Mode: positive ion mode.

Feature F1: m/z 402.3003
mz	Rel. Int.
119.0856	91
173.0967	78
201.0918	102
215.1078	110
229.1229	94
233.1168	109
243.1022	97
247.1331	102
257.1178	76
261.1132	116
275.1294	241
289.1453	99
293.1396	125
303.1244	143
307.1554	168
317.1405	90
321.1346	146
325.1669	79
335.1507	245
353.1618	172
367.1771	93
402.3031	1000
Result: By mass alone: 119.0856 C9H11+. Formula: undetermined. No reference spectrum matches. It comes off at 471 s.

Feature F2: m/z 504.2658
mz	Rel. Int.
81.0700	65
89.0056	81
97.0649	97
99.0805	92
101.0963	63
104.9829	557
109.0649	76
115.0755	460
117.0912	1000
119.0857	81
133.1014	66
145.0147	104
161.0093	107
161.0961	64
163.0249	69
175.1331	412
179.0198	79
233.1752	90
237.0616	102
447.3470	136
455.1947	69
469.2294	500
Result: Ion formula probably C21H46NO8S2+. It comes off at 497 s.
Fragment ions: 469.2294 = C21H41O7S2+ (loss of H2O + NH3); 233.1752 = C12H25O4+; 175.1331 = C9H19O3+; 161.0961 = C11H13O+; 161.0093 = C6H9OS2+; 145.0147 = C6H9S2+; 133.1014 = C10H13+; 119.0857 = C9H11+; 117.0912 = C6H13O2+; 115.0755 = C6H11O2+; 109.0649 = C7H9O+; 101.0963 = C6H13O+; 99.0805 = C6H11O+; 97.0649 = C6H9O+; 89.0056 = C3H5OS+; 81.0700 = C6H9+

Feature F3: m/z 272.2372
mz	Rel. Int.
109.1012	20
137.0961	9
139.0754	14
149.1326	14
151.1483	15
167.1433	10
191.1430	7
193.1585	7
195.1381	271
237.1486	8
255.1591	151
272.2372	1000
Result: By mass alone: 151.1483 C11H19+, 149.1326 C11H17+, 109.1012 C8H13+. Formula: undetermined. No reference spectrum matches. It comes off at 507 s.

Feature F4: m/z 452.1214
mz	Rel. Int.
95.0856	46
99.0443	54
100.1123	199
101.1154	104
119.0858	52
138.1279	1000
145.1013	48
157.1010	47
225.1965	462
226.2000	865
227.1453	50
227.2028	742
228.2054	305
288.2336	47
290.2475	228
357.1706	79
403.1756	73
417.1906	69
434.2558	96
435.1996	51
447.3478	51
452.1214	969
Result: By mass alone: 138.1279 C9H16N+, 119.0858 C9H11+, 100.1123 C6H14N+, 99.0443 C5H7O2+. Formula: undetermined. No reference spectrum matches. It comes off at 508 s.

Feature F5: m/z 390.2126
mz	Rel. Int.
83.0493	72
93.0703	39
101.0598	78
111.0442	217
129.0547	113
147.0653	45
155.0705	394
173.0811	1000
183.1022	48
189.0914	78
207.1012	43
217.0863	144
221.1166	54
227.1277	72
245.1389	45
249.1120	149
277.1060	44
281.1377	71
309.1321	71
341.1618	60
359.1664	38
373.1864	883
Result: Likely formula C18H28O8 ([M+NH4]+, ion C18H32NO8+). A better scan would help confirm this. It comes off at 523 s.
Fragment ions: 373.1864 = C18H29O8+ (loss of NH3); 281.1377 = C15H21O5+ (loss of C3H11NO3); 245.1389 = C12H21O5+ (loss of C6H11NO3); 227.1277 = C12H19O4+ (loss of C6H13NO4); 207.1012 = C12H15O3+ (loss of C6H17NO5); 189.0914 = C12H13O2+; 183.1022 = C10H15O3+; 173.0811 = C8H13O4+; 155.0705 = C8H11O3+; 147.0653 = C6H11O4+; 129.0547 = C6H9O3+; 111.0442 = C6H7O2+; 101.0598 = C5H9O2+; 83.0493 = C5H7O+

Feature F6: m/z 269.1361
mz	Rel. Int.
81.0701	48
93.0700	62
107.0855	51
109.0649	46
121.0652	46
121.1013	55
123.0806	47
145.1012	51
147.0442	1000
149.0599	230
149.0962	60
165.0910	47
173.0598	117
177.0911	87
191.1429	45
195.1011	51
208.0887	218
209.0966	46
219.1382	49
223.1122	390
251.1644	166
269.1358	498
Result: By mass alone: 145.1012 C11H13+, 107.0855 C8H11+, 93.0700 C7H9+. Formula: undetermined. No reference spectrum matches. It comes off at 529 s.

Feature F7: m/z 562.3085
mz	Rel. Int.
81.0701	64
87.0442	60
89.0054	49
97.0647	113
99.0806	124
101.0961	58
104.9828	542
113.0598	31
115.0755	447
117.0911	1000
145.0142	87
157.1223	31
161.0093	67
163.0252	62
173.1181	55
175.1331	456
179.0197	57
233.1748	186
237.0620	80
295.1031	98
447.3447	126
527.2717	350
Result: Ion formula probably C24H52NO9S2+. It comes off at 541 s.
Fragment ions: 527.2717 = C24H47O8S2+ (loss of H2O + NH3); 237.0620 = C9H17O3S2+; 233.1748 = C12H25O4+; 175.1331 = C9H19O3+; 173.1181 = C9H17O3+; 163.0252 = C6H11OS2+; 161.0093 = C6H9OS2+; 117.0911 = C6H13O2+; 115.0755 = C6H11O2+; 101.0961 = C6H13O+; 99.0806 = C6H11O+; 97.0647 = C6H9O+; 89.0054 = C3H5OS+; 87.0442 = C4H7O2+; 81.0701 = C6H9+

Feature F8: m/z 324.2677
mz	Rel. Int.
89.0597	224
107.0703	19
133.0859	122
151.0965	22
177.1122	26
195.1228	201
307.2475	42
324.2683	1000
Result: By mass alone: 107.0703 C4H11O3+, 89.0597 C4H9O2+. Often a marker: 89.0597 (polyethylene glycol unit); isomers are possible. Formula: undetermined. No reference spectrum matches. It comes off at 571 s.

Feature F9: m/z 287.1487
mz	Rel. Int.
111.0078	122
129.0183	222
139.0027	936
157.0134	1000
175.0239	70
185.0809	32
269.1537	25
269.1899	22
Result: Likely formula C14H22O6 ([M+H]+, ion C14H23O6+). Class: Carboxylic acids and derivatives. It comes off at 586 s.
Fragment ions: 175.0239 = C6H7O6+ (loss of C8H16); 157.0134 = C6H5O5+ (loss of C8H18O); 129.0183 = C5H5O4+ (loss of C9H18O2); 111.0078 = C5H3O3+ (loss of C9H20O3)

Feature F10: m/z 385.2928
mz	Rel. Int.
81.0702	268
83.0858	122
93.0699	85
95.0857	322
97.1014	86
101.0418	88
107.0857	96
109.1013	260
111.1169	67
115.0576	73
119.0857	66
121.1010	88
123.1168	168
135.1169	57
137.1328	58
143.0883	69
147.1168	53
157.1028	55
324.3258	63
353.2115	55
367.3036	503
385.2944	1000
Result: The ion is C20H42NaO5+. Class: Organooxygen compounds. Another ion of the same compound would help confirm this. It comes off at 656 s.
Fragment ions: 385.2944 = C20H42NaO5+ (precursor); 147.1168 = C11H15+; 137.1328 = C10H17+; 135.1169 = C10H15+; 123.1168 = C9H15+; 121.1010 = C9H13+; 119.0857 = C9H11+; 111.1169 = C8H15+; 109.1013 = C8H13+; 107.0857 = C8H11+; 97.1014 = C7H13+; 95.0857 = C7H11+; 93.0699 = C7H9+; 83.0858 = C6H11+; 81.0702 = C6H9+

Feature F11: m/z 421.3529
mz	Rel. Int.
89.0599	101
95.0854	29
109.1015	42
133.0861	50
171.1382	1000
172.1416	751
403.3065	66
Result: Likely formula C23H48O6 ([M+H]+, ion C23H49O6+). It comes off at 668 s.
Chance of each structure for C23H48O6 [M+H]+: 2-[2-[2-[2-(2-tridecoxyethoxy)ethoxy]ethoxy]ethoxy]ethanol, CCCCCCCCCCCCCOCCOCCOCCOCCOCCO: 0.26; other: 0.74
Fragment ions: 171.1382 = C10H19O2+; 109.1015 = C8H13+

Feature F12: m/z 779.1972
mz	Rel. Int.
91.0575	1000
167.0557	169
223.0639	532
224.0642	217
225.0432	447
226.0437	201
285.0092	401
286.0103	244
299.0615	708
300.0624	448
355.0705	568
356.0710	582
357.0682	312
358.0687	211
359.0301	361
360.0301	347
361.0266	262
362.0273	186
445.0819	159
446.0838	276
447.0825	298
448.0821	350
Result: Formula: undetermined. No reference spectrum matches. It comes off at 683 s.

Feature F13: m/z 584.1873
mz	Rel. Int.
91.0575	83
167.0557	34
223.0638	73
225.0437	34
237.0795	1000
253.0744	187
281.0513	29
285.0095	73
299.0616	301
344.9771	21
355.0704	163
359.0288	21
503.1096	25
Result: Likely siloxane background ion. It comes off at 690 s.

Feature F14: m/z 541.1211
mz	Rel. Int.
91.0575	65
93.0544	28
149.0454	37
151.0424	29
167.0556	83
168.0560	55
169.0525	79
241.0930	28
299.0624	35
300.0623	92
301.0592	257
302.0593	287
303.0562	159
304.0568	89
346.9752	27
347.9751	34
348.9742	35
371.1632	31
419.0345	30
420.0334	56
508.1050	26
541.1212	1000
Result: By mass alone: 168.0560 C10H6N3+, 93.0544 C3H9O3+. Formula: undetermined. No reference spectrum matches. It comes off at 724 s.

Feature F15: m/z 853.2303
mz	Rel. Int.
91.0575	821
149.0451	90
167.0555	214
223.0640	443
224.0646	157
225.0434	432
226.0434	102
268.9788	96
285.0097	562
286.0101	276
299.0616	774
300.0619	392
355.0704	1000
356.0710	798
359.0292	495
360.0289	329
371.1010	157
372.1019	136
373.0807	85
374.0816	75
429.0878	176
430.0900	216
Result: Likely siloxane background ion. It comes off at 727 s.

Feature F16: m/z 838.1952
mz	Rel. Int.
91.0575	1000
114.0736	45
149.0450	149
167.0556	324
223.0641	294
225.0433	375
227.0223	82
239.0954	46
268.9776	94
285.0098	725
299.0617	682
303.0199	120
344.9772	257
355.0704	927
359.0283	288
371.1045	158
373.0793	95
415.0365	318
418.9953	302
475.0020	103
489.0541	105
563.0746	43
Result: Likely siloxane background ion. It comes off at 730 s.

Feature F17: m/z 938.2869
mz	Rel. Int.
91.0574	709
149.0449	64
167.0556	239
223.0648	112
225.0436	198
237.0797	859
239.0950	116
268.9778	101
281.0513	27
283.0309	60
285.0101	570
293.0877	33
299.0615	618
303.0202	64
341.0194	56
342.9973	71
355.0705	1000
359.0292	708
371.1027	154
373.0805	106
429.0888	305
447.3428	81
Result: Likely siloxane background ion. It comes off at 730 s.

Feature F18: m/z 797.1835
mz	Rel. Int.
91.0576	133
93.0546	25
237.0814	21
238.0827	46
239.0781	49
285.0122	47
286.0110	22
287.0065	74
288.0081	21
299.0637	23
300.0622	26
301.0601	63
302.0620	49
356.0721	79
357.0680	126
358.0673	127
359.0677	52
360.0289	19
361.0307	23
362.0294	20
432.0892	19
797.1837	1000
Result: By mass alone: 93.0546 C3H9O3+. Formula: undetermined. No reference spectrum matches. It comes off at 732 s.

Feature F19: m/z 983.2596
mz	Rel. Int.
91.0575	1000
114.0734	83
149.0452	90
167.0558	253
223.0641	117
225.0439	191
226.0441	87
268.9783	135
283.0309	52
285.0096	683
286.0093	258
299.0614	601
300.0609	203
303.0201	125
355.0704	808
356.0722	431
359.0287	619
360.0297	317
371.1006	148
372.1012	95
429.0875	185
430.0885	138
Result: Likely siloxane background ion. It comes off at 740 s.

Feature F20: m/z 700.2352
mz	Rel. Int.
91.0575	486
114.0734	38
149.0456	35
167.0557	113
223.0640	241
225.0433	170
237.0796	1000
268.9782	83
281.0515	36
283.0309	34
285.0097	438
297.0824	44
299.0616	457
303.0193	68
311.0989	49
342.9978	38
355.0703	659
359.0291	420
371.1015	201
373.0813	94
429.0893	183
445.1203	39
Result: Likely siloxane background ion. It comes off at 766 s.

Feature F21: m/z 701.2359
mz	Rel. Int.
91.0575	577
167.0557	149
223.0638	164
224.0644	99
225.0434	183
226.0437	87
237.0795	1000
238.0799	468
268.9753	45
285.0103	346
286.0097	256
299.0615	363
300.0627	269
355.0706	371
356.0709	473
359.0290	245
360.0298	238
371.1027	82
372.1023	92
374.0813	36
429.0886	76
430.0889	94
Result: Likely siloxane background ion. It comes off at 766 s.

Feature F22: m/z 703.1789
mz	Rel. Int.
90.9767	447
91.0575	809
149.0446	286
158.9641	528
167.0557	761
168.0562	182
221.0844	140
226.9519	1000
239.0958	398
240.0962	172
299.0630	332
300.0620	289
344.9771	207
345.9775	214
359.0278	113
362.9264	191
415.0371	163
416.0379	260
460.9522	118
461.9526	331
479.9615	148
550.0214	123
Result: By mass alone: 149.0446 C5H9O5+. Formula: undetermined. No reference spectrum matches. It comes off at 770 s.

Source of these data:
Organism listed for the study: Coral reef
Material: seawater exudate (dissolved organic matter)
Setting: coral reef, Mo'orea (mesocosm incubation)
Title: IIN - Coral Reef Metabolites Moorea
